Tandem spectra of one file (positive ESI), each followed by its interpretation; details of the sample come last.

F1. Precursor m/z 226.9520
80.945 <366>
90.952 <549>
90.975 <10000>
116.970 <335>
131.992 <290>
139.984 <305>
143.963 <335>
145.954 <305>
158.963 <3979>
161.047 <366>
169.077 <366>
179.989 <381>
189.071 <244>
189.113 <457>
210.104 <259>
Reads as salt cluster ion (C3HO4F3Na3+). Estimated probability 0.97. Observed at 9.7 min.

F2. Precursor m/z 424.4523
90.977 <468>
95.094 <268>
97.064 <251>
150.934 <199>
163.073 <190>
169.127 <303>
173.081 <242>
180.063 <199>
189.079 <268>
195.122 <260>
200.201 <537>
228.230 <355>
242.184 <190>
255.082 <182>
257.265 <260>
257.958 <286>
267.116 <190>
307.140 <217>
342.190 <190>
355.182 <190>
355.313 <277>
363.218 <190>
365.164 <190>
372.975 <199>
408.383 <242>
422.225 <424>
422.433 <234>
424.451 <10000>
Ion formula probably C28H58NO+. Observed at 9.8 min.

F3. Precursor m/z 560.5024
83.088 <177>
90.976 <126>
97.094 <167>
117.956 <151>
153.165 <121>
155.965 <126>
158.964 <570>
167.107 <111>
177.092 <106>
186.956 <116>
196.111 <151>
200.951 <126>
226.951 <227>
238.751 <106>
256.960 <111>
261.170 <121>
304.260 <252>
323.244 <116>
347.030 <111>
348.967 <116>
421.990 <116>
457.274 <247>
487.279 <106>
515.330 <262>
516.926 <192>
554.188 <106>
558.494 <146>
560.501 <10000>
Ion formula probably C36H66NO3+. This scan alone may not settle the call. Observed at 9.7 min.

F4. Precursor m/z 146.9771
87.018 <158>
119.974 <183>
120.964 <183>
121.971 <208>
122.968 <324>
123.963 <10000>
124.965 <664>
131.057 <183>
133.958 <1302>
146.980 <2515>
Reads as inorganic or metal-containing ion. Estimated probability 0.80. Observed at 10.3 min.

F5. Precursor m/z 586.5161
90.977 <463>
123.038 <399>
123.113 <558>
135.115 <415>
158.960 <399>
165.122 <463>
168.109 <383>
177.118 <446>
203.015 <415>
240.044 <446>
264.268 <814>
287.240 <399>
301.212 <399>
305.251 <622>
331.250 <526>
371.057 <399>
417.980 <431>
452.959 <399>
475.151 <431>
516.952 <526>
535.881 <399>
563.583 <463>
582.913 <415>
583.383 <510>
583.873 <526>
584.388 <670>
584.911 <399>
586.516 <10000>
Composition C36H69NNaO3+; not identified further. Another ion of the same compound would help confirm this. Observed at 9.8 min.

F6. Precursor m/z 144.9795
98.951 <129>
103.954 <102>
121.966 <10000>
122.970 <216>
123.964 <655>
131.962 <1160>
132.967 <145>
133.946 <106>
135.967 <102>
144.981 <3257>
Reads as inorganic or metal-containing ion. Estimated probability 0.80. Observed at 9.9 min.

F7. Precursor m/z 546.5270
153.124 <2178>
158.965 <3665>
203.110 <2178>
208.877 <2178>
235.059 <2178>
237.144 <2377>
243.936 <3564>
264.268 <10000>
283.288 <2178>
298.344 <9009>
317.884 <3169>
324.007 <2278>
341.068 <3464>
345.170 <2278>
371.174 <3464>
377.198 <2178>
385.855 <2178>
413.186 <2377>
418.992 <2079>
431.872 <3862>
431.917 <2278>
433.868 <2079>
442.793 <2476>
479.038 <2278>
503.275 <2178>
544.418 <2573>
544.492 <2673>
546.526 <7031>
Ion formula probably C36H68NO2+. Some main peaks are unassigned, so the spectrum may be mixed. Observed at 9.8 min.

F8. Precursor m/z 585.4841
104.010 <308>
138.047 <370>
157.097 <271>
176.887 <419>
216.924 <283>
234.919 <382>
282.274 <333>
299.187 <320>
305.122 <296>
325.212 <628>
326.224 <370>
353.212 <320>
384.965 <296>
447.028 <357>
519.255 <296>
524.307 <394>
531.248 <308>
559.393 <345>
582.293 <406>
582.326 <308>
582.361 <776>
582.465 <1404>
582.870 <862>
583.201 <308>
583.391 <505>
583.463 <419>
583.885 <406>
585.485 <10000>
Ion formula probably C36H66NaO4+. This scan alone may not settle the call. Observed at 10.0 min.

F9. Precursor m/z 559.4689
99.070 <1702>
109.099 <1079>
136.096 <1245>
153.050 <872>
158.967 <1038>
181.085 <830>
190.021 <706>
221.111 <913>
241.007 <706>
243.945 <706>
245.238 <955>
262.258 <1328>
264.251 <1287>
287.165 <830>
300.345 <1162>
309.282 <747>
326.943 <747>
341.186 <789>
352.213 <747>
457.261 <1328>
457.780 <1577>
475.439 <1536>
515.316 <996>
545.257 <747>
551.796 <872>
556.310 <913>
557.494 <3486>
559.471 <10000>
Ion formula probably C36H63O4+. This scan alone may not settle the call. Observed at 10.0 min.

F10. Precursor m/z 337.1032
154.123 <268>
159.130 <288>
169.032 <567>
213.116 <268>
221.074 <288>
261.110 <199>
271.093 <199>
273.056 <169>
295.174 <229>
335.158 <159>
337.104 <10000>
Ion formula probably C18H18NaO5+. This scan alone may not settle the call. Observed at 10.0 min.

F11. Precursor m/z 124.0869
83.060 <165> = C4H7N2+
93.895 <55>
124.086 <10000> = C6H10N3+ (precursor)
Composition C6H10N3+; not identified further. This scan alone may not settle the call. Estimated probability 0.97. Observed at 9.8 min.

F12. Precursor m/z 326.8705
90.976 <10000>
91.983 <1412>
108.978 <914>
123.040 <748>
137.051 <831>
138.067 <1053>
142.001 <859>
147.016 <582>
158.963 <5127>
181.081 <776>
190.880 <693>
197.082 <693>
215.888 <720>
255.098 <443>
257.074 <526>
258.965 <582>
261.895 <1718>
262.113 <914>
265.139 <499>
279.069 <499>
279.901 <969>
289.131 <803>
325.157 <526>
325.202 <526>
Reads as inorganic or metal-containing ion. This scan alone may not settle the call. Estimated probability 0.67. Observed at 10.0 min.

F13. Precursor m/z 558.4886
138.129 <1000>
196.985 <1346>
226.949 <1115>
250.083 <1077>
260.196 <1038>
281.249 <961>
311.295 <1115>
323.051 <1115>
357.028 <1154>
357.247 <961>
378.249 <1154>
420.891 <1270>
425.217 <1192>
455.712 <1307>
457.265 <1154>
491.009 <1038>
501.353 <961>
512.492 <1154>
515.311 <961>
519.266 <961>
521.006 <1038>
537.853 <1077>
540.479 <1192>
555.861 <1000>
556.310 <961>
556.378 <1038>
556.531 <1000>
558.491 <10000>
Ion formula probably C36H64NO3+. This scan alone may not settle the call. Observed at 10.2 min.

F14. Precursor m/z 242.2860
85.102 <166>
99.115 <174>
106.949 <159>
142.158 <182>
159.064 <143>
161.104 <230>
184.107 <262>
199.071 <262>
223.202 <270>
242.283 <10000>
Ion formula probably C16H36N+. Observed at 9.9 min.

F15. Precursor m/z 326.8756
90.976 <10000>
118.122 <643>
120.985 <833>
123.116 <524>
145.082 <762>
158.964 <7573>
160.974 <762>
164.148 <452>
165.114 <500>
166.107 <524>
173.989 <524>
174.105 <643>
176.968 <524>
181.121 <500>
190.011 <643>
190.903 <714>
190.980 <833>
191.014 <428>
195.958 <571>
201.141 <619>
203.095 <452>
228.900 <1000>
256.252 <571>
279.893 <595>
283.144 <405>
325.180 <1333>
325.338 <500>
Reads as salt cluster ion (C2H4O4Cl2F3Na3K+). This scan alone may not settle the call. Estimated probability 0.93. Observed at 9.8 min.

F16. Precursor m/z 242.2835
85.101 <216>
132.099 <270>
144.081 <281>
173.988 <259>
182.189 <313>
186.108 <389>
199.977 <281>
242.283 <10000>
Ion formula probably C16H36N+. Observed at 10.3 min.

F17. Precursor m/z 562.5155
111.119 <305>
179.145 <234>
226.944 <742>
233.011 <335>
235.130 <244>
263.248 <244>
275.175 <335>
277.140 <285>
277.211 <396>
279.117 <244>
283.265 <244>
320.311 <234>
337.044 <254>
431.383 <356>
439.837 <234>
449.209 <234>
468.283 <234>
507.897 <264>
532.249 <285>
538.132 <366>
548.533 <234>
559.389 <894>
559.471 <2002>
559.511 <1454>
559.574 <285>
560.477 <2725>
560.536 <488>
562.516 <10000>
Ion formula probably C36H68NO3+. This scan alone may not settle the call. Observed at 10.0 min.

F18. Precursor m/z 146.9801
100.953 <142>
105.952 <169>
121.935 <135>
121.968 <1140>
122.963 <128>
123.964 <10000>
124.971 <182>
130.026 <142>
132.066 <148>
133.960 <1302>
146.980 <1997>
Reads as inorganic or metal-containing ion. Estimated probability 0.80. Observed at 9.8 min.

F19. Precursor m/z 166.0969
82.025 <238>
83.057 <350>
84.040 <560>
107.051 <364>
108.064 <308>
109.076 <224>
120.079 <462>
123.043 <252>
124.086 <8628> = C6H10N3+
125.082 <1316>
133.976 <322>
148.085 <1135> = C8H10N3+
149.073 <546>
156.834 <546>
166.098 <10000> = C8H12N3O+ (precursor)
C8H12N3O+; most likely C8H11N3O as [M+H]+. No structure assigned. Estimated probability 0.86. Observed at 9.9 min.
Structure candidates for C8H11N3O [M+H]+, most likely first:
  N-(2,5-dimethylpyrimidin-4-yl)acetamide, CC(=O)Nc1nc(C)ncc1C (in silico) (0.09)
  CC(=O)Nc1cnc(C)nc1C (in silico) (0.04)
  CC(=O)Nc1nc(C)cnc1C (in silico) (0.04)
  something else (0.83)

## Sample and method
Source: Homo sapiens
Mass spectrometer: impact
Extract: ethanol-water (9:1)
Material: feces
Method: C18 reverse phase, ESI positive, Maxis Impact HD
Time: day 12
Clinical group: healthy
Dataset: Malawi Legume Study
